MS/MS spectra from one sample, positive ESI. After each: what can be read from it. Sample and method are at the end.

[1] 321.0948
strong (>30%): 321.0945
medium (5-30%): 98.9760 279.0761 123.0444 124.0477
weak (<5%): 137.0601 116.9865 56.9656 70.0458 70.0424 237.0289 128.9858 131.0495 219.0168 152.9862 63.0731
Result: Fragments with one fitting formula: 137.0601 C8H9O2+, 123.0444 C7H7O2+. Formula: undetermined. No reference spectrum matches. CE 27.5.

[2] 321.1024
strong (>30%): 321.1021 [C22H13N2O+ (precursor)]
medium (5-30%): 292.0994 [C21H12N2+•] 293.1066
Result: Ion formula probably C22H13N2O+. Confidence 0.60. CE 27.5.
Candidates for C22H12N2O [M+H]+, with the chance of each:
O=c1c2cccc3cccc(c32)c2nc3cccc4cccc(c43)n12, p=0.22
O=c1c2cccc3cccc(c32)c2nc3cc4ccccc4cc3n12, p=0.06
C=c1c2ccccc2n2c3ccccc3c(=O)c3cc(C#N)cc1c32, p=0.04
none of these, p=0.68

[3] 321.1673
strong (>30%): 321.1673 [C16H26NaO5+ (precursor)]
medium (5-30%): 80.9485
weak (<5%): 81.0706 [C6H9+] 135.1171 [C10H15+] 104.9925 109.1015 [C8H13+] 95.0864 [C7H11+] 67.0550 [C5H7+] 147.1161 [C11H15+] 133.1011 [C10H13+] 146.0604 147.9827 238.9377
Result: Ion formula probably C16H26NaO5+. Confidence 0.59. CE 27.5.
Candidates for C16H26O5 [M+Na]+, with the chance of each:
Artemether, COC1OC2OC3(C)CCC4C(C)CCC(C1C)C24OO3, p=0.29
none of these, p=0.71

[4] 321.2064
strong (>30%): 289.1797 [C18H25O3+] 55.0551 [C4H7+] 159.0807 [C11H11O+] 79.0550 [C6H7+] 97.1018 [C7H13+] 125.0964 [C8H13O+] 67.0551 [C5H7+] 107.0860 [C8H11+] 81.0706 [C6H9+] 93.0705 [C7H9+]
medium (5-30%): 271.1696 [C18H23O2+] 57.0344 [C3H5O+] 69.0707 [C5H9+] 91.0548 [C7H7+] 135.0804 [C9H11O+] 119.0860 [C9H11+] 83.0862 [C6H11+] 105.0703 [C8H9+] 121.1014 [C9H13+] 203.1277 [C10H19O4+] 95.0861 [C7H11+] 109.1016 [C8H13+] 153.0912 [C9H13O2+] 233.1538 [C15H21O2+] 55.0188 [C3H3O+] 131.0859 [C10H11+] 137.0962 [C9H13O+] 117.0703 [C9H9+]
Result: A weak lead: FA 18:5;O2 methyl ester, C19H28O4, [M+H]+. Confidence 0.67. CE 27.5.

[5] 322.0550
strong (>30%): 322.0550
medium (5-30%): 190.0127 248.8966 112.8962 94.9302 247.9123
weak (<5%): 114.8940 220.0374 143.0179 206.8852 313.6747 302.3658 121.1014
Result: Likely inorganic or metal-containing ion. Confidence 0.80. CE 27.5.

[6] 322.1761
strong (>30%): 322.1757 [C16H24N3O4+ (precursor)]
medium (5-30%): 87.0558 [C3H7N2O+] 131.0493 [C9H7O+] 60.0816 [C3H10N+] 103.0545 [C8H7+] 137.0597 [C8H9O2+] 58.0659 [C3H8N+] 70.0296 [C3H4NO+] 305.1497 [C16H21N2O4+] 246.0765 98.9759
weak (<5%): 204.0658 [C11H10NO3+] 148.0753 [C9H10NO+] 105.0700 [C8H9+] 71.0134 [C3H3O2+] 177.0549 [C10H9O3+] 72.0814 [C4H10N+] 145.0290 [C9H5O2+] 130.0654 [C9H8N+] 148.1123 [C10H14N+] 91.0547 [C7H7+] 84.0813 [C5H10N+] 70.0660 [C4H8N+] 113.0350 [C4H5N2O2+] 86.0969 [C5H12N+] 200.0708 289.6892 298.9420
Result: Ion formula probably C16H24N3O4+. Confidence 0.87. CE 27.5.

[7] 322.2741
strong (>30%): 62.0609 [C2H8NO+]
medium (5-30%): 322.2740 [C20H36NO2+ (precursor)] 81.0705 [C6H9+] 67.0550 [C5H7+] 95.0861 [C7H11+] 93.0704 [C7H9+] 79.0549 [C6H7+] 107.0859 [C8H11+] 121.1015 [C9H13+] 261.2216 [C18H29O+] 109.1016 [C8H13+]
weak (<5%): 91.0546 [C7H7+] 243.2112 [C18H27+] 55.0550 [C4H7+] 69.0707 [C5H9+]
Result: A weak lead: NAE 18:3, C20H35NO2, [M+H]+. Confidence 0.97. CE 27.5.

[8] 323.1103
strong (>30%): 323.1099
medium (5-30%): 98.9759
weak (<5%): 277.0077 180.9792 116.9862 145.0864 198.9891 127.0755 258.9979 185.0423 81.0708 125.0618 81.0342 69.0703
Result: Fragments with one fitting formula: 145.0864 C7H13O3+, 127.0755 C7H11O2+, 69.0703 C5H9+. Formula: undetermined. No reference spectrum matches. CE 27.5.

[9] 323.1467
strong (>30%): 323.1465 [C15H24NaO6+ (precursor)]
weak (<5%): 305.1750 277.0076 98.9756 95.0861 [C7H11+] 135.0805 [C9H11O+] 258.9977 67.0551 [C5H7+] 79.0549 [C6H7+] 91.0548 [C7H7+] 93.0704 [C7H9+] 107.0495 [C7H7O+] 81.0706 [C6H9+] 107.0858 [C8H11+] 116.9864 287.1646 95.0496 [C6H7O+] 121.0650 [C8H9O+] 55.0551 [C4H7+] 251.0575 81.0341 [C5H5O+] 97.1017 [C7H13+] 109.0652 [C7H9O+] 149.0961 [C10H13O+] 57.0343 [C3H5O+] 105.0705 [C8H9+] 249.1100 [C12H18NaO4+] 71.0500 [C4H7O+]
Result: Ion formula probably C15H24NaO6+. The call may need more than this one scan. Confidence 0.75. CE 27.5.

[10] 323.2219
strong (>30%): 83.0498 [C5H7O+] 81.0706 [C6H9+] 67.0550 [C5H7+] 133.1013 [C10H13+] 291.1954 [C18H27O3+] 93.0705 [C7H9+] 151.1118 [C10H15O+] 55.0551 [C4H7+] 91.0548 [C7H7+] 79.0550 [C6H7+] 105.0704 [C8H9+] 107.0860 [C8H11+] 109.1015 [C8H13+] 95.0862 [C7H11+] 273.1851 [C18H25O2+] 323.2214 [C19H31O4+ (precursor)] 69.0707 [C5H9+]
medium (5-30%): 121.1016 [C9H13+] 121.0650 [C8H9O+] 95.0497 [C6H7O+] 183.1386 [C11H19O2+] 119.0859 [C9H11+] 245.1901 [C17H25O+] 109.0652 [C7H9O+] 149.0962 [C10H13O+] 131.0859 [C10H11+] 83.0864 [C6H11+] 145.1012 [C11H13+]
Result: A weak lead: FA 18:4;O2 methyl ester, C19H30O4, [M+H]+. Confidence 0.52. CE 27.5.

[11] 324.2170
strong (>30%): 69.0707 [C5H9+] 81.0706 [C6H9+] 55.0551 [C4H7+]
medium (5-30%): 67.0551 [C5H7+] 238.1433 [C13H20NO3+] 81.0342 [C5H5O+] 79.0549 [C6H7+] 211.1332 [C12H19O3+] 91.0546 [C7H7+] 105.0701 [C8H9+] 193.1222 [C12H17O2+] 83.0862 [C6H11+] 119.0857 [C9H11+] 95.0862 [C7H11+] 97.1017 [C7H13+] 97.0655 [C6H9O+] 93.0707 [C7H9+] 107.0862 [C8H11+] 147.1171 [C11H15+] 95.0500 [C6H7O+] 154.0502 [C7H8NO3+] 131.0857 [C10H11+] 98.9760 84.0451 [C4H6NO+] 125.0966 [C8H13O+] 157.1010 [C12H13+] 133.1013 [C10H13+] 220.1345
Result: C18H30NO4+; most likely C18H29NO4 as [M+H]+. No structure assigned. Confidence 0.84. CE 27.5.

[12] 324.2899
strong (>30%): 81.0706 [C6H9+] 95.0861 [C7H11+] 69.0707 [C5H9+] 109.1015 [C8H13+] 93.0706 [C7H9+]
medium (5-30%): 67.0551 [C5H7+] 107.0860 [C8H11+] 105.0704 [C8H9+] 79.0550 [C6H7+] 121.1015 [C9H13+] 119.0861 [C9H11+] 55.0551 [C4H7+] 133.1013 [C10H13+] 123.1171 [C9H15+] 147.1171 [C11H15+] 159.1167 [C12H15+] 151.1116 [C10H15O+] 149.1326 [C11H17+] 135.1166 [C10H15+] 307.2635 [C20H35O2+] 83.0863 [C6H11+] 145.1013 [C11H13+] 324.2895 [C20H38NO2+ (precursor)] 91.0548 [C7H7+] 109.0651 [C7H9O+] 189.1636 175.1481 [C13H19+] 215.1802
Result: C20H38NO2+; most likely C20H34O2 as [M+NH4]+. No structure assigned. Confidence 0.82. CE 27.5.

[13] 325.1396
strong (>30%): 191.0815 [C10H11N2O2+] 307.1288 [C15H19N2O5+]
medium (5-30%): 325.1393 [C15H21N2O6+ (precursor)] 69.0343 [C4H5O+] 81.0342 [C5H5O+] 173.0711 [C10H9N2O+] 147.0917 [C9H11N2+] 175.0866 [C10H11N2O+] 145.0760 [C9H9N2+] 99.0445 [C5H7O2+] 71.0499 [C4H7O+]
weak (<5%): 118.0653 [C8H8N+]
Result: Likely Quinoxalinedione + 2Methyl +, Cc1cc2[nH]c(=O)c(=O)n(CC(O)C(O)C(O)CO)c2cc1C (C15H20N2O6, [M+H]+). Class: Diazanaphthalenes. Confidence 0.84. CE 27.5.
Candidates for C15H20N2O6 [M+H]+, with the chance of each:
Quinoxalinedione + 2Methyl +, Cc1cc2[nH]c(=O)c(=O)n(CC(O)C(O)C(O)CO)c2cc1C, p=0.84
none of these, p=0.16

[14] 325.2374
strong (>30%): 293.2111 [C18H29O3+]
medium (5-30%): 71.0864 [C5H11+] 55.0552 [C4H7+] 307.2269 [C19H31O3+] 99.0809 [C6H11O+] 97.1017 [C7H13+] 67.0550 [C5H7+] 69.0707 [C5H9+] 81.0705 [C6H9+] 294.2149 275.2009 [C18H27O2+] 79.0549 [C6H7+] 83.0862 [C6H11+] 125.0963 [C8H13O+]
weak (<5%): 107.0860 [C8H11+] 121.0651 [C8H9O+] 93.0705 [C7H9+]
Result: A weak lead: FA 18:3;O2 methyl ester, C19H32O4, [M+H]+. Confidence 0.66. CE 27.5.

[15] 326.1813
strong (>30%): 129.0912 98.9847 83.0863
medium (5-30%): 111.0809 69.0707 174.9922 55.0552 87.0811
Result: Fragments with one fitting formula: 129.0912 C7H13O2+, 111.0809 C7H11O+, 87.0811 C5H11O+. Formula: undetermined. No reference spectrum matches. CE 27.5.

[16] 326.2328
strong (>30%): 98.9847 95.0861 [C7H11+] 93.0705 [C7H9+] 67.0551 [C5H7+]
medium (5-30%): 123.0805 [C8H11O+] 81.0706 [C6H9+] 79.0549 [C6H7+] 91.0548 [C7H7+] 107.0859 [C8H11+] 174.9924 119.0860 [C9H11+] 105.0705 [C8H9+] 109.1016 [C8H13+] 273.1854 [C18H25O2+] 55.0551 [C4H7+] 291.1953 [C18H27O3+] 133.1015 [C10H13+] 81.0343 [C5H5O+] 95.0498 [C6H7O+] 131.0860 [C10H11+] 135.0807 [C9H11O+] 69.0707 [C5H9+] 107.0497 [C7H7O+] 137.0961 [C9H13O+] 117.0702 [C9H9+] 173.1176 [C9H17O3+] 83.0863 [C6H11+] 83.0499 [C5H7O+]
Result: C18H32NO4+; most likely C18H28O4 as [M+NH4]+. No structure assigned. Confidence 0.77. CE 27.5.

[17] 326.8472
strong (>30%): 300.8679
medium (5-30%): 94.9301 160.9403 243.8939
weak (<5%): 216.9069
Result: Likely inorganic or metal-containing ion. Confidence 0.65. CE 27.5.

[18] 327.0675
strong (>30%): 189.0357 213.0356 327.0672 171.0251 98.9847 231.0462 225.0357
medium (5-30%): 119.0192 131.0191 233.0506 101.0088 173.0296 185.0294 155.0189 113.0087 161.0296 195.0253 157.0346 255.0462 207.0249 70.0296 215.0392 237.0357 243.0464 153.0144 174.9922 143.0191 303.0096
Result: Precursor loses C5H8O4 to 195.0253. Formula candidates: C9H15N2O11+ 0.12. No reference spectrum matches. CE 27.5.

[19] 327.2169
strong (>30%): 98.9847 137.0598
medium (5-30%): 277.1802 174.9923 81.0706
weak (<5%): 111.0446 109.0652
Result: Ion formula probably C18H31O5+. The call may need more than this one scan. Much of the strong signal is not assigned to this ion. CE 27.5.

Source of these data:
Study organism: Sagittaria trifolia
Instrument: Q Exactive
Title: Reference metabolome of Sagittaria trifolia, several tissues, redundant spectra removed
